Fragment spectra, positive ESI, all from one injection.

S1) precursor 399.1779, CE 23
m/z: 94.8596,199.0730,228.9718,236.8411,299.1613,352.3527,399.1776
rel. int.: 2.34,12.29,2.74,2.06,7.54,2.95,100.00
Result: Tentative composition C21H28NaO6+. A better scan would help confirm this. The spectrum may be mixed. RT = 3.7 min.
Peak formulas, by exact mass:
199.0730: C11H12NaO2+
299.1613: C17H24NaO3+ (C4H4O3 lost)
399.1776: precursor

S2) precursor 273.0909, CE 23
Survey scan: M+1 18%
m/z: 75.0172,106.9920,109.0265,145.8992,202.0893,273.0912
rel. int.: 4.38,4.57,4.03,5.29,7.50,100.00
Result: Tentative composition C19H13O2+. A better scan would help confirm this. RT = 3.7 min

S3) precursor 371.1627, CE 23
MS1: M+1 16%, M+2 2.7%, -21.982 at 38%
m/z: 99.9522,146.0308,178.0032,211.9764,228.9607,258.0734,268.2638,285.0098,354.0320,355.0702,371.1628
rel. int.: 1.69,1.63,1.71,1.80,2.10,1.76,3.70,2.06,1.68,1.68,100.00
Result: Reads as siloxane background ion. A better scan would help confirm this. RT = 3.7 min

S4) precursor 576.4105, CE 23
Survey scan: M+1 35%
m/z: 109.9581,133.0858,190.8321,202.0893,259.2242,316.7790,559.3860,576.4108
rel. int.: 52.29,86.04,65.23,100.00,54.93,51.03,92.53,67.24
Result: The ion is C30H58NO9+. A better scan would help confirm this. Some main peaks are unassigned, so the spectrum may be mixed. RT = 3.8 min

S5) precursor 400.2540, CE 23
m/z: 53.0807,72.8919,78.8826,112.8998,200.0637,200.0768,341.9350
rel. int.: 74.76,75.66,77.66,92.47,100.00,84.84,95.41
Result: Tentative composition C18H40O7P+. The selected precursor is its M+1 isotope peak. The spectrum may be mixed. RT = 3.8 min

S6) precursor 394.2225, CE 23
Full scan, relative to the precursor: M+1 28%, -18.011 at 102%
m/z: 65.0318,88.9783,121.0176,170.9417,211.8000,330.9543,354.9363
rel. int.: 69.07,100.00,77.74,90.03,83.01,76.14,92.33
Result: Tentative composition C21H32NO6+. Another ion of the same compound would help confirm this. Some main peaks are unassigned, so the spectrum may be mixed. RT = 3.8 min

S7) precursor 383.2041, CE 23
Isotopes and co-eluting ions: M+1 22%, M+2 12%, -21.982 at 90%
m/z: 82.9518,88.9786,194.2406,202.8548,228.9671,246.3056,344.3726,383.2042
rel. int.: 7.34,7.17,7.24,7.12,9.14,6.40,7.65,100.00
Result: Tentative composition C18H32NaO7+. A better scan would help confirm this. RT = 3.8 min

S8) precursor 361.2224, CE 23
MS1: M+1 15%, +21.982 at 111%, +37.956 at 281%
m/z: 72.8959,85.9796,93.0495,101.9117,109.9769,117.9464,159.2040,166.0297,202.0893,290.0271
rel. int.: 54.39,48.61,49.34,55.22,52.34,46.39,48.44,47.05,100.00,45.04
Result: Tentative composition C18H33O7+. A better scan would help confirm this. Some main peaks are unassigned, so the spectrum may be mixed. RT = 3.8 min

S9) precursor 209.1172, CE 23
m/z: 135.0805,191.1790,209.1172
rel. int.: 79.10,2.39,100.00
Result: C12H17O3+; most likely C12H16O3 as [M+H]+. No structure assigned. RT = 3.8 min.
Peak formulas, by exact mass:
135.0805: C9H11O+ (C3H6O2 lost)
209.1172: precursor
Candidates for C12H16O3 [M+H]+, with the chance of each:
ethyl 2-(4-methoxyphenyl)propanoate, CCOC(=O)C(C)c1ccc(OC)cc1: 10%
none of these: 90%

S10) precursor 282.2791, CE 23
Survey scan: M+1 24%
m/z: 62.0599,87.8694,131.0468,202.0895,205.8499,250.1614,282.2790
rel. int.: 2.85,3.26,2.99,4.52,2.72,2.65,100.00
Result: Tentative composition C18H36NO+. A better scan would help confirm this. RT = 3.8 min

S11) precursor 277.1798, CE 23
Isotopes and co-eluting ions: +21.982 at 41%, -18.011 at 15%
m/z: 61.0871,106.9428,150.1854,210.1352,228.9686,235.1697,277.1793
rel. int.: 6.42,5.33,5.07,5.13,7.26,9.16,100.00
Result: Tentative composition C17H25O3+. RT = 3.8 min

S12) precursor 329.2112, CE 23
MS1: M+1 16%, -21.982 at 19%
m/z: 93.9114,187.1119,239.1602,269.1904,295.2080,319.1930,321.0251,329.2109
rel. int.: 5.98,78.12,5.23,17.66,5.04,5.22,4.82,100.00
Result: Tentative composition C21H29O3+. RT = 3.8 min.
Peak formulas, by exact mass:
187.1119: C13H15O+ (C8H14O2 lost)
269.1904: C19H25O+ (C2H4O2 lost)
329.2109: precursor
Candidates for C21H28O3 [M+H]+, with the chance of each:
CCc1c(C)ccc2c1C(=O)CC1C(C)(CC(=O)O)CCCC21C: 14%
none of these: 86%

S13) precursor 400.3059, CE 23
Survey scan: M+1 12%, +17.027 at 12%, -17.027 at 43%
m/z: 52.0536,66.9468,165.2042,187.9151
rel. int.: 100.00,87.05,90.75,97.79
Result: Tentative composition C22H42NO5+. A better scan would help confirm this. RT = 3.8 min

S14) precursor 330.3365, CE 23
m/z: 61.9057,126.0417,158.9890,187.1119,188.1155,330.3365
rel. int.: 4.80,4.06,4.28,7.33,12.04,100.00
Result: Tentative composition C20H44NO2+. RT = 3.8 min

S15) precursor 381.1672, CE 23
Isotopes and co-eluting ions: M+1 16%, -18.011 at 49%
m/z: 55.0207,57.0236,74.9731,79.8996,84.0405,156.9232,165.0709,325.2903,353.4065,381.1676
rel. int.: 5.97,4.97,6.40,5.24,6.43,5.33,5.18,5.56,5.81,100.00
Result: Tentative composition C21H26NaO5+. Another ion of the same compound would help confirm this. RT = 3.8 min

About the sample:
Species: Homo sapiens
Acquired on: Thermo Orbitrap Exploris 240
Material: cultured fibroblast cells
Strain: HFF-hTERT fibroblasts
Time: 72 hours post infection
Treatment: HCMV infection (TB40/E-GFP)
Sample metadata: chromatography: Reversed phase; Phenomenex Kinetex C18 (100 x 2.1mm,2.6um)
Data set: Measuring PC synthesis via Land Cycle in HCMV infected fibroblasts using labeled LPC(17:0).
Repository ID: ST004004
